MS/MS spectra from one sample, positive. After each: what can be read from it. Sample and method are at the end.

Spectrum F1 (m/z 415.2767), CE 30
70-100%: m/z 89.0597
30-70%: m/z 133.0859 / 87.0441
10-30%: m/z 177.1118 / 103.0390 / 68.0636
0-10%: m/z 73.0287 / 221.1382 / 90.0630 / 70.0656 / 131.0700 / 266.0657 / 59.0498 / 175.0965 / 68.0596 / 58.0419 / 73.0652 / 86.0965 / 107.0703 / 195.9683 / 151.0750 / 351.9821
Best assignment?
Small ions: 103.0390 C4H7O3+, 89.0597 C4H9O2+, 87.0441 C4H7O2+, 73.0287 C3H5O2+, 70.0656 C4H8N+. Observed at 7.9 min.

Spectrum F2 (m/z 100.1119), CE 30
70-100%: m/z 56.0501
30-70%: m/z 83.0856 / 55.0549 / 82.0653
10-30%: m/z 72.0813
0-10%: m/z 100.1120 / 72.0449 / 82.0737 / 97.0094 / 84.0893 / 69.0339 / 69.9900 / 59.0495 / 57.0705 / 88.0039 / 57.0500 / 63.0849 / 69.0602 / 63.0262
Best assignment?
Tentative composition C6H14N+. This spectrum alone may not be enough to confirm it. (p = 0.84) The spectrum may be mixed. Observed at 7.9 min.
Ranked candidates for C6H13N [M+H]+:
  Cyclohexylamine, NC1CCCCC1 (0.42)
  none of these (0.58)
Annotated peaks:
  100.1120 = C6H14N+ (precursor)
  83.0856 = C6H11+
  72.0813 = C4H10N+
  56.0501 = C3H6N+
  55.0549 = C4H7+

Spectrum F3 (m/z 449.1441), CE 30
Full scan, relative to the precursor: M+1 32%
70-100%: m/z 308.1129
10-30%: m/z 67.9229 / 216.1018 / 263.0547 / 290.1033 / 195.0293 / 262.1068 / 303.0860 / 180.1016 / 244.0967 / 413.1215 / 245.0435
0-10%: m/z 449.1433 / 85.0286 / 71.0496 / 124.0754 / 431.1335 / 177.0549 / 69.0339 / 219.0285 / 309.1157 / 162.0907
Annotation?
Losses from the precursor: C6H10O4 to 303.0860. Small ions: 124.0754 C7H10NO+, 85.0286 C4H5O2+, 71.0496 C4H7O+, 69.0339 C4H5O+. Observed at 7.9 min.

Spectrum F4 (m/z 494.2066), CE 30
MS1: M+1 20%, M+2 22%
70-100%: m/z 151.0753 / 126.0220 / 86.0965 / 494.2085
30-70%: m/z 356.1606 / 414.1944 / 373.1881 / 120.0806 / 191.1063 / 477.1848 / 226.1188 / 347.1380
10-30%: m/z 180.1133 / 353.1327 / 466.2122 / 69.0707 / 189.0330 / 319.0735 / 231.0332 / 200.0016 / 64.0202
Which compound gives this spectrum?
Likely formula C22H31N5O6S ([M+H]+, ion C22H32N5O6S+). This scan alone may not settle the call. (p = 0.74). Observed at 7.9 min.
Annotated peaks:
  494.2085 = C22H32N5O6S+ (precursor)
  466.2122 = C21H32N5O5S+
  231.0332 = C10H7N4OS+
  226.1188 = C10H16N3O3+
  191.1063 = C12H15O2+
  180.1133 = C9H14N3O+
  151.0753 = C9H11O2+
  126.0220 = C2H8NO3S+
  120.0806 = C8H10N+
  86.0965 = C5H12N+
  69.0707 = C5H9+

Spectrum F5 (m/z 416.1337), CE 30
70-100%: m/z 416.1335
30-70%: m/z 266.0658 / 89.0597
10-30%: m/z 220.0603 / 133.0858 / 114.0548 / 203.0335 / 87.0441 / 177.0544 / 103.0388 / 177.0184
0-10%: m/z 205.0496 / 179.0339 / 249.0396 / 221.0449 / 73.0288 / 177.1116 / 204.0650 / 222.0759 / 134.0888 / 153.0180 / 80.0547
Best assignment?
Tentative composition C21H22NO8+. Another ion of the same compound would help confirm this. (p = 0.75) The spectrum may be mixed. Observed at 8.0 min.
Annotated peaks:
  416.1335 = C21H22NO8+ (precursor)
  266.0658 = C12H12NO6+
  249.0396 = C12H9O6+
  222.0759 = C11H12NO4+
  221.0449 = C11H9O5+
  220.0603 = C11H10NO4+
  205.0496 = C11H9O4+
  204.0650 = C11H10NO3+
  203.0335 = C11H7O4+
  179.0339 = C9H7O4+
  177.0544 = C10H9O3+
  177.0184 = C9H5O4+
  153.0180 = C7H5O4+
  114.0548 = C5H8NO2+
  103.0388 = C4H7O3+
  89.0597 = C4H9O2+
  87.0441 = C4H7O2+
  73.0288 = C3H5O2+

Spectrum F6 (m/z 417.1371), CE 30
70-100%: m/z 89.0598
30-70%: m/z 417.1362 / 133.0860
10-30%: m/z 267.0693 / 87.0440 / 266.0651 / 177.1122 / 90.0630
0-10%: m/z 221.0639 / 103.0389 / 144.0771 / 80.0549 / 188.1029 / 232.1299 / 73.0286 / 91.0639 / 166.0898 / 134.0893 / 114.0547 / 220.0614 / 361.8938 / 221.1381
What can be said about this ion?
Small ions: 103.0389 C4H7O3+, 89.0598 C4H9O2+, 87.0440 C4H7O2+, 73.0286 C3H5O2+. The spectrum may be mixed. Observed at 8.1 min.

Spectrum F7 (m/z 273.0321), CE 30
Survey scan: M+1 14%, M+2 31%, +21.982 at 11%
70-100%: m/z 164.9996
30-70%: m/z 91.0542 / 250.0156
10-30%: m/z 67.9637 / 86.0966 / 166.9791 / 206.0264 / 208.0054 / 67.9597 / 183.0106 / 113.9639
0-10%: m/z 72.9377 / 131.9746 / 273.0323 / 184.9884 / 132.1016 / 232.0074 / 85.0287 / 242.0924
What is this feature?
Small ions: 91.0542 C7H7+. Observed at 8.3 min.

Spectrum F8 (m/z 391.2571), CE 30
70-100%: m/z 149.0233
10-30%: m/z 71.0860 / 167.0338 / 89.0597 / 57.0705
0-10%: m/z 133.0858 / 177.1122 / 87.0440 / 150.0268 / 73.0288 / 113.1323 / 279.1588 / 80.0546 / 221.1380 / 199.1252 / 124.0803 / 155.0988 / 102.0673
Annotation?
Small ions: 89.0597 C4H9O2+, 71.0860 C5H11+, 57.0705 C4H9+. The spectrum may be mixed. Observed at 9.0 min.

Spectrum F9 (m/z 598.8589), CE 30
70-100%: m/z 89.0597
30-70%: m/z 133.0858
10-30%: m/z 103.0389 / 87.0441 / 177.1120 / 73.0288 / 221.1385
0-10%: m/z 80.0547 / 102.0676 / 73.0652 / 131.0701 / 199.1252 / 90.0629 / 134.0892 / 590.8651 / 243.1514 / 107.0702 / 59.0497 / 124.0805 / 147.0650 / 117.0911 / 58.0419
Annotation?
Small ions: 131.0701 C6H11O3+, 103.0389 C4H7O3+, 89.0597 C4H9O2+, 87.0441 C4H7O2+, 73.0652 C4H9O+, 73.0288 C3H5O2+. The spectrum may be mixed. Observed at 9.2 min.

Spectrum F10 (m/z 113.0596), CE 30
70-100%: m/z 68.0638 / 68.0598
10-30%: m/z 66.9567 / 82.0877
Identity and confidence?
Tentative composition C6H9O2+. Much of the strong signal is not assigned to this ion. The spectrum may be mixed. Observed at 9.2 min.

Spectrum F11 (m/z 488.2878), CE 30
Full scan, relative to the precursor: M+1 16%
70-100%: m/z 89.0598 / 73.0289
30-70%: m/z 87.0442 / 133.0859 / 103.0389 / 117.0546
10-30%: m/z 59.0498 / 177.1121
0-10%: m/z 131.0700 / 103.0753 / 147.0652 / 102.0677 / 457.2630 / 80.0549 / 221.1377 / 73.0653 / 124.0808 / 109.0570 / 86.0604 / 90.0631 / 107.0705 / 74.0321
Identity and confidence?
Small ions: 147.0652 C6H11O4+, 131.0700 C6H11O3+, 117.0546 C5H9O3+, 103.0753 C5H11O2+, 103.0389 C4H7O3+, 89.0598 C4H9O2+, 87.0442 C4H7O2+, 73.0653 C4H9O+, 73.0289 C3H5O2+, 59.0498 C3H7O+. Observed at 9.3 min.

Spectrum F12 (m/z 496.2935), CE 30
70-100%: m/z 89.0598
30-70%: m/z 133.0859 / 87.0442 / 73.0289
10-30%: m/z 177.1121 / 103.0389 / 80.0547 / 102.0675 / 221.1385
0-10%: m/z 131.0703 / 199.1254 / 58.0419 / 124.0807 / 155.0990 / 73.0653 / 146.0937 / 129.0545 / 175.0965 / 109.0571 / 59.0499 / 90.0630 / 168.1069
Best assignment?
Small ions: 131.0703 C6H11O3+, 129.0545 C6H9O3+, 103.0389 C4H7O3+, 89.0598 C4H9O2+, 87.0442 C4H7O2+, 73.0653 C4H9O+, 73.0289 C3H5O2+. The spectrum may be mixed. Observed at 9.7 min.

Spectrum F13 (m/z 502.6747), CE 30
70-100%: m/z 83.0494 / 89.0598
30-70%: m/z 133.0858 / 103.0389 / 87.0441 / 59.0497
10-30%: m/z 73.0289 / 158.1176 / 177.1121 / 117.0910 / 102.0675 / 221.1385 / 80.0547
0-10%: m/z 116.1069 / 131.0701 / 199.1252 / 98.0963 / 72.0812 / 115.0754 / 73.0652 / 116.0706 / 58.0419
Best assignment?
Small ions: 158.1176 C8H16NO2+, 131.0701 C6H11O3+, 117.0910 C6H13O2+, 116.1069 C6H14NO+, 116.0706 C5H10NO2+, 115.0754 C6H11O2+, 103.0389 C4H7O3+, 98.0963 C6H12N+, 89.0598 C4H9O2+, 87.0441 C4H7O2+, 83.0494 C5H7O+, 73.0652 C4H9O+, 73.0289 C3H5O2+, 72.0812 C4H10N+, 59.0497 C3H7O+. The spectrum may be mixed. Observed at 9.8 min.

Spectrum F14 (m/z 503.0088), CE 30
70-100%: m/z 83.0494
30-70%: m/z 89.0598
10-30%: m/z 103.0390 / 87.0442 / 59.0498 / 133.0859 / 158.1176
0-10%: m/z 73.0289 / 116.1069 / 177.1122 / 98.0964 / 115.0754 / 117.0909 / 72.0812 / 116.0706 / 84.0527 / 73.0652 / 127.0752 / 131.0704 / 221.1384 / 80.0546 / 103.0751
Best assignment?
Formula candidates: C13H17N2O15P2+ (94% of fragment height). Small ions: 158.1176 C8H16NO2+, 127.0752 C7H11O2+, 117.0909 C6H13O2+, 116.1069 C6H14NO+, 116.0706 C5H10NO2+, 115.0754 C6H11O2+, 103.0390 C4H7O3+, 98.0964 C6H12N+, 89.0598 C4H9O2+, 87.0442 C4H7O2+, 83.0494 C5H7O+, 73.0652 C4H9O+, 73.0289 C3H5O2+, 72.0812 C4H10N+, 59.0498 C3H7O+. The spectrum may be mixed. Observed at 9.8 min.

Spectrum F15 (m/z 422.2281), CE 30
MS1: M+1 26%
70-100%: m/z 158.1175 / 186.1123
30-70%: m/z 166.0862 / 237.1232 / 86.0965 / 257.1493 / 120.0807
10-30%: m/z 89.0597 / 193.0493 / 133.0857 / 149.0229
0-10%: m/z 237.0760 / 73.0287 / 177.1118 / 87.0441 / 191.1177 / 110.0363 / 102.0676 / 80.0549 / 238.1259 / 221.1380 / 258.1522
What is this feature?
Tentative composition C21H32N3O6+. (p = 0.87). Observed at 9.9 min.
Ranked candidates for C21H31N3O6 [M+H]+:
  CCC(C)C(NC(=O)C(C)O)C(=O)NC(C)C(=O)NC(Cc1ccccc1)C(=O)O (in silico) (0.09)
  CC(C)CC(NC(=O)C(C)O)C(=O)NC(C)C(=O)NC(Cc1ccccc1)C(=O)O (in silico) (0.08)
  none of these (0.83)
Annotated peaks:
  257.1493 = C12H21N2O4+
  237.1232 = C12H17N2O3+
  237.0760 = C12H13O5+
  193.0493 = C10H9O4+
  186.1123 = C9H16NO3+
  166.0862 = C9H12NO2+
  158.1175 = C8H16NO2+
  149.0229 = C8H5O3+
  120.0807 = C8H10N+
  87.0441 = C4H7O2+
  86.0965 = C5H12N+
  73.0287 = C3H5O2+

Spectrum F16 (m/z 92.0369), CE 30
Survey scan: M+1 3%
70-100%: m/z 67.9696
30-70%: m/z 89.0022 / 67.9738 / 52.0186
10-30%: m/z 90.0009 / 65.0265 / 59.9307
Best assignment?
Losses from the precursor: HCN to 65.0265. Small ions: 52.0186 C3H2N+. Observed at 10.2 min.

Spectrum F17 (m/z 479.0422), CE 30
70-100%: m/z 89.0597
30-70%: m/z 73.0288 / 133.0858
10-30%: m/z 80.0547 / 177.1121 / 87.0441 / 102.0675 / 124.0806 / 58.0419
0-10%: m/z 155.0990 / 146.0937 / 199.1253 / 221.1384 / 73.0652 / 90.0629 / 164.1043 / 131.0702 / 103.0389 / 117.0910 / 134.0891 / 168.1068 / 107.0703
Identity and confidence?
Formula candidates: C13H20O17P+ (80% of fragment height). Small ions: 89.0597 C4H9O2+, 87.0441 C4H7O2+, 73.0652 C4H9O+, 73.0288 C3H5O2+. The spectrum may be mixed. Observed at 10.3 min.

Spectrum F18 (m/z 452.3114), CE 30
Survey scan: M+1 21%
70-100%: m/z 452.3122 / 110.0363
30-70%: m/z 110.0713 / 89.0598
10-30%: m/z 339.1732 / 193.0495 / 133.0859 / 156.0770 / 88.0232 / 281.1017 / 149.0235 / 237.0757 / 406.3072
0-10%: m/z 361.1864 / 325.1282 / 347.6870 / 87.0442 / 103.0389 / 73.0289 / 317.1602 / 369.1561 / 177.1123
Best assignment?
Likely formula C24H41N3O5 ([M+H]+, ion C24H42N3O5+). (p = 0.89). Observed at 10.3 min.
Ranked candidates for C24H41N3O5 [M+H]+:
  O=C(O)CCCCCCCCCCCCCCCCC(=O)NC(Cc1cnc[nH]1)C(=O)O (in silico) (0.19)
  none of these (0.81)
Annotated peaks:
  452.3122 = C24H42N3O5+ (precursor)
  406.3072 = C23H40N3O3+
  237.0757 = C12H13O5+
  193.0495 = C10H9O4+
  156.0770 = C6H10N3O2+
  149.0235 = C8H5O3+
  110.0713 = C5H8N3+
  110.0363 = C6H6O2+•
  103.0389 = C4H7O3+
  87.0442 = C4H7O2+
  73.0289 = C3H5O2+

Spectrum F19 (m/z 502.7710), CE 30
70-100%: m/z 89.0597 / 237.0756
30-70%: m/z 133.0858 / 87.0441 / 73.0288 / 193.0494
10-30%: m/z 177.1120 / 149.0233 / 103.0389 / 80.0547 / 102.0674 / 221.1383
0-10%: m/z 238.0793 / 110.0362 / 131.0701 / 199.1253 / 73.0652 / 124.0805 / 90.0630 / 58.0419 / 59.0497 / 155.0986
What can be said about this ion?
Small ions: 131.0701 C6H11O3+, 103.0389 C4H7O3+, 89.0597 C4H9O2+, 87.0441 C4H7O2+, 73.0652 C4H9O+, 73.0288 C3H5O2+. The spectrum may be mixed. Observed at 10.4 min.

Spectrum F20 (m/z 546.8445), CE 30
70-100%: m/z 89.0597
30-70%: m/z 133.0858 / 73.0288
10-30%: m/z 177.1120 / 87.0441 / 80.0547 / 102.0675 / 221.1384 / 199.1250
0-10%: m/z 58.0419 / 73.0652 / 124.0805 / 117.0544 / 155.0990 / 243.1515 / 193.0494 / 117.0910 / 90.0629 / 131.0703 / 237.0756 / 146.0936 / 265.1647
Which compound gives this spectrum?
Small ions: 117.0544 C5H9O3+, 89.0597 C4H9O2+, 87.0441 C4H7O2+, 73.0652 C4H9O+, 73.0288 C3H5O2+. The spectrum may be mixed. Observed at 10.5 min.

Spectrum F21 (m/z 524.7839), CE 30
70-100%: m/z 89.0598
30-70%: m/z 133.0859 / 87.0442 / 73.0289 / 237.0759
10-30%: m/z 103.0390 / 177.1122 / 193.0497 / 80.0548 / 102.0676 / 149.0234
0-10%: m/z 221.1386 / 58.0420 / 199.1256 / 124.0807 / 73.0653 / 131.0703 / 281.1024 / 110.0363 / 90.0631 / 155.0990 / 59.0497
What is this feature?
Small ions: 131.0703 C6H11O3+, 103.0390 C4H7O3+, 89.0598 C4H9O2+, 87.0442 C4H7O2+, 73.0653 C4H9O+, 73.0289 C3H5O2+. The spectrum may be mixed. Observed at 10.5 min.

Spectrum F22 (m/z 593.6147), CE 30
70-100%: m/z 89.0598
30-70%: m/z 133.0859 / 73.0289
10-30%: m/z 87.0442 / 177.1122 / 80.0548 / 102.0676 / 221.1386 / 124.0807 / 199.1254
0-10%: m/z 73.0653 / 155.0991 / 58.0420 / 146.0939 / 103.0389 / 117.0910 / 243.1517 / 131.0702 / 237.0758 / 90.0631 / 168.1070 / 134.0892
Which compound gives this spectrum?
Small ions: 117.0910 C6H13O2+, 103.0389 C4H7O3+, 89.0598 C4H9O2+, 87.0442 C4H7O2+, 73.0653 C4H9O+, 73.0289 C3H5O2+. The spectrum may be mixed. Observed at 10.7 min.

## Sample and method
Instrument: Thermo Scientific Q Exactive Plus
MassIVE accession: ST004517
